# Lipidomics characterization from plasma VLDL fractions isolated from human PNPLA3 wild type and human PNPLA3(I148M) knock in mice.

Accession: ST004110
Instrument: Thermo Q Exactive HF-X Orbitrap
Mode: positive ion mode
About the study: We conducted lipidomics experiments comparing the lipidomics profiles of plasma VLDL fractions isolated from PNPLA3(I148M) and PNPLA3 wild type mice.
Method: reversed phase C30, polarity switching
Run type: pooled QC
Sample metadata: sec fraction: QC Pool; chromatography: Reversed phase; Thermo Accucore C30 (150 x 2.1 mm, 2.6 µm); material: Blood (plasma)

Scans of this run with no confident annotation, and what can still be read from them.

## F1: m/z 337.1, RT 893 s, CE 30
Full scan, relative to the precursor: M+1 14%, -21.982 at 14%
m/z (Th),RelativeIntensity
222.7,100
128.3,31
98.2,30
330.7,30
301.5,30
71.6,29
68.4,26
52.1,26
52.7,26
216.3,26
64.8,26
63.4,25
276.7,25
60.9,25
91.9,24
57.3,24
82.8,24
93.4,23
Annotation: Ion formula probably C18H18NaO5+. This ion alone may not settle the call.

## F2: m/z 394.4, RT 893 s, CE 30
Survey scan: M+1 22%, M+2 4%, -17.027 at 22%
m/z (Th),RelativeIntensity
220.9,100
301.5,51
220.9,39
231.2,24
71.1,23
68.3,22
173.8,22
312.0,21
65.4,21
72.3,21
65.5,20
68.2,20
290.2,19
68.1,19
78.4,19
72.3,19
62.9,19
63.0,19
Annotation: Composition C21H48NO5+; not identified further. This scan alone may not settle the call.

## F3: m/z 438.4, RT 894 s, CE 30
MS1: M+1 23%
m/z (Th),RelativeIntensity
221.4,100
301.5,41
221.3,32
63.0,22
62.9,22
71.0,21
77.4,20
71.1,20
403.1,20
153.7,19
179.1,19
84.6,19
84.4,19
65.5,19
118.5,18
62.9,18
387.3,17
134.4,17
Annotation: Composition C23H52NO6+; not identified further. This scan alone may not settle the call.

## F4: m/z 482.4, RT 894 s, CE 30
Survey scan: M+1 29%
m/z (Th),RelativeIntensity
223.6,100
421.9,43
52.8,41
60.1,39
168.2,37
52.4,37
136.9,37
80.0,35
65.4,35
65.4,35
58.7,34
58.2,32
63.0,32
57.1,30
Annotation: Composition C25H56NO7+; not identified further. This scan alone may not settle the call.

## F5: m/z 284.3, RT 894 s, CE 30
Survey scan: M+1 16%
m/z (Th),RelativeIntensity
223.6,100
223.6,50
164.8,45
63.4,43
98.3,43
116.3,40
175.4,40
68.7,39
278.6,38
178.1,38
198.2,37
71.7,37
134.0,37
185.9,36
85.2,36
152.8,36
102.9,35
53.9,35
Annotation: Ion formula probably C18H38NO+. May be an in-source fragment.

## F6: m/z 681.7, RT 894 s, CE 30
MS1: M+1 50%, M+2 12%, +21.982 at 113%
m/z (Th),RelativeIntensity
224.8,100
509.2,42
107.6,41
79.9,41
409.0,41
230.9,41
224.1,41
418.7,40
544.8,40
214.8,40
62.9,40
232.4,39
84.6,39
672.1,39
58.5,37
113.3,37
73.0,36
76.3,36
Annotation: Composition C42H85N2O4+; not identified further. This scan alone may not settle the call.

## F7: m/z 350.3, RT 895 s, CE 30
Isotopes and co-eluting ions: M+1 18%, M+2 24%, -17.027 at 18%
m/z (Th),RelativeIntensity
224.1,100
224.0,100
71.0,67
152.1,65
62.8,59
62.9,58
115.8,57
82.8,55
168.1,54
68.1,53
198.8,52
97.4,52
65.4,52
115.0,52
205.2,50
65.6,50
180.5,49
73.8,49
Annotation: Composition C19H44NO4+; not identified further. This scan alone may not settle the call.

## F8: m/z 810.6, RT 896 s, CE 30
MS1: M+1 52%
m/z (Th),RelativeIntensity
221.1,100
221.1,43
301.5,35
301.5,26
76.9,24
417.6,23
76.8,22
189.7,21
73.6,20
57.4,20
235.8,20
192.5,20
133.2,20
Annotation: Composition C44H86NNaO8P+; not identified further. This ion alone may not settle the call.

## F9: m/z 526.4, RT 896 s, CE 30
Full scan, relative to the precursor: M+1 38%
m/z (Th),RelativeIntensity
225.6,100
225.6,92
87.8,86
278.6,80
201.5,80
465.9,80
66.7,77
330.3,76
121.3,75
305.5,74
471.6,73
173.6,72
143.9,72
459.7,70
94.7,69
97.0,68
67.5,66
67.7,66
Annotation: Composition C27H60NO8+; not identified further. This scan alone may not settle the call.

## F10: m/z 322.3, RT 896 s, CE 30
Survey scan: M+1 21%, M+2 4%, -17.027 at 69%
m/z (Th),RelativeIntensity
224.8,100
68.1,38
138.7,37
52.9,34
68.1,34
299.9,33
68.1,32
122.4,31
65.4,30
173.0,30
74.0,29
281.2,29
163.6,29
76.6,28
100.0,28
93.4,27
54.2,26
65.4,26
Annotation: Composition C17H40NO4+; not identified further. This scan alone may not settle the call.

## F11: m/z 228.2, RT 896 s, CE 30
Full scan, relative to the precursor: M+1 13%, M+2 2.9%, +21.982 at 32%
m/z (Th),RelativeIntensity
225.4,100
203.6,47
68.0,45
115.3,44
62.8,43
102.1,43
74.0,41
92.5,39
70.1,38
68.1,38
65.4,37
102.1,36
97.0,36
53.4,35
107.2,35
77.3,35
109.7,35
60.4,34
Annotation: Composition C13H26NO2+; not identified further. This scan alone may not settle the call.

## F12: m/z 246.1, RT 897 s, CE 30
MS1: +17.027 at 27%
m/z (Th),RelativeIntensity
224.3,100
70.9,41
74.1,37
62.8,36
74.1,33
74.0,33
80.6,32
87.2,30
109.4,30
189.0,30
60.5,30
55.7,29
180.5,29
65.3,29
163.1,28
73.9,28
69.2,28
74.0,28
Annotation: Likely calcium adduct ion: CaC9H20NO4+. This scan alone may not settle the call. Confidence 0.84.

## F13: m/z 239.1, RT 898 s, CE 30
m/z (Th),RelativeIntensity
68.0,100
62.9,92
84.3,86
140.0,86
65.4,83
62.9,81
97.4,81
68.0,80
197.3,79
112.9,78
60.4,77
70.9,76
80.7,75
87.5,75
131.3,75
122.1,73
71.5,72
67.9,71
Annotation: Composition C10H23O6+; not identified further. This scan alone may not settle the call. The spectrum may be mixed.

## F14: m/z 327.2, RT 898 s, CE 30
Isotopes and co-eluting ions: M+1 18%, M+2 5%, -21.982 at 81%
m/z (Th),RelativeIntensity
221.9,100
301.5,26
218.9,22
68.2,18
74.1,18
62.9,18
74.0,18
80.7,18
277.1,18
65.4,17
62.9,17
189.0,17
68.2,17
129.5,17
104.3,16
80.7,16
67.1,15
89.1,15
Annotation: Composition C17H36NaO4+; not identified further. This ion alone may not settle the call.

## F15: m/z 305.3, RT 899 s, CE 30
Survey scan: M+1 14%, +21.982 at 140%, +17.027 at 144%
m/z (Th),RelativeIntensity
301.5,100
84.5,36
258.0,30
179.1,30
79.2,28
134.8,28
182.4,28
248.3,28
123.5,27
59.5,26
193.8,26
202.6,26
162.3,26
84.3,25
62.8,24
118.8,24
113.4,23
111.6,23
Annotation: Composition C17H37O4+; not identified further. This ion alone may not settle the call.

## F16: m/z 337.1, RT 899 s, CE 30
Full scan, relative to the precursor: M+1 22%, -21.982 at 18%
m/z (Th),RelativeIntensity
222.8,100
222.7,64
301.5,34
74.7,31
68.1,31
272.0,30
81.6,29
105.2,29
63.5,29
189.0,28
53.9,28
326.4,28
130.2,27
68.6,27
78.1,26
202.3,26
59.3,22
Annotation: Ion formula probably C18H18NaO5+. This ion alone may not settle the call.

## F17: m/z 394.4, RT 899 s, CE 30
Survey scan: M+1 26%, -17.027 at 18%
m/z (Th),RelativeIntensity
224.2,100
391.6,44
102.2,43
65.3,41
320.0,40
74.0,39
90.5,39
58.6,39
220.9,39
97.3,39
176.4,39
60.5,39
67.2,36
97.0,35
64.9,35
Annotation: Composition C21H48NO5+; not identified further. This scan alone may not settle the call.

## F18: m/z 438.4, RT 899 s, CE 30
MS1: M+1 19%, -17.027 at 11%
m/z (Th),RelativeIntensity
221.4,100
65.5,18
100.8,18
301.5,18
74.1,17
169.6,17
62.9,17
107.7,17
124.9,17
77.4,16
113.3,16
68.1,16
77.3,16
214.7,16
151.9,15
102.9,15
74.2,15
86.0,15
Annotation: Composition C23H52NO6+; not identified further. This scan alone may not settle the call.

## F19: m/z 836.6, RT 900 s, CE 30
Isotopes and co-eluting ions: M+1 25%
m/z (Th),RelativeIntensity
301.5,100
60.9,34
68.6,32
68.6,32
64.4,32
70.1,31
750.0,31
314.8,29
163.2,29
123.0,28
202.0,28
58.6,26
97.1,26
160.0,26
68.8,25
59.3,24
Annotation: Composition C46H88NNaO8P+; not identified further. This ion alone may not settle the call.

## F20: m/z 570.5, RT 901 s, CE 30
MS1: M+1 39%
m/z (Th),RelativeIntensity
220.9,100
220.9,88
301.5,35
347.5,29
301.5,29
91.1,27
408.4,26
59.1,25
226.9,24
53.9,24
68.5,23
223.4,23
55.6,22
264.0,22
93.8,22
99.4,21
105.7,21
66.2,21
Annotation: Composition C29H64NO9+; not identified further. This scan alone may not settle the call.

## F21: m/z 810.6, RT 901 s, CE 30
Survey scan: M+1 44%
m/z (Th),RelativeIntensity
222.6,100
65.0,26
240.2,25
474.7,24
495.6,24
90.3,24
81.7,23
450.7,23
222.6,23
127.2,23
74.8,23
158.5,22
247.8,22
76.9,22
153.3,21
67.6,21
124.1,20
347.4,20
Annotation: Composition C44H86NNaO8P+; not identified further. This ion alone may not settle the call.

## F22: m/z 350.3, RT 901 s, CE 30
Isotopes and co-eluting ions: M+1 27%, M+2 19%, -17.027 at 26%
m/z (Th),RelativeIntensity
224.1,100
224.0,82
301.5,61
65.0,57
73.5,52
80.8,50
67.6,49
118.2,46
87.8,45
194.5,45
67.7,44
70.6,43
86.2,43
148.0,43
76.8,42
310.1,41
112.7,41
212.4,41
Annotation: Composition C19H44NO4+; not identified further. This scan alone may not settle the call.

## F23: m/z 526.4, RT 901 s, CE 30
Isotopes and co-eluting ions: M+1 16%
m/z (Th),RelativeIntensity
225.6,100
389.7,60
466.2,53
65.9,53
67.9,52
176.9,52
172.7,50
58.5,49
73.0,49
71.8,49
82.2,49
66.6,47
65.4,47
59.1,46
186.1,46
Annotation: Composition C27H60NO8+; not identified further. This scan alone may not settle the call.

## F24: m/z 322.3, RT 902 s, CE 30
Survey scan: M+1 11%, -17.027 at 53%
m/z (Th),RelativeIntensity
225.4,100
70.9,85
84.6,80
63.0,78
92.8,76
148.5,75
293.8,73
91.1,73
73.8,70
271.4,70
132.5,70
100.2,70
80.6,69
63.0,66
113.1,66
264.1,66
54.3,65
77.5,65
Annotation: Composition C17H40NO4+; not identified further. This scan alone may not settle the call.

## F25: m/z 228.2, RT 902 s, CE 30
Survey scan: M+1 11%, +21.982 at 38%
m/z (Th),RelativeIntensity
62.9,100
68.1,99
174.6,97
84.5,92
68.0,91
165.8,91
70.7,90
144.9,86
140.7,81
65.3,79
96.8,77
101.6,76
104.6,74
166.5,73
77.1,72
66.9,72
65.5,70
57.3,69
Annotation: Composition C13H26NO2+; not identified further. This scan alone may not settle the call.
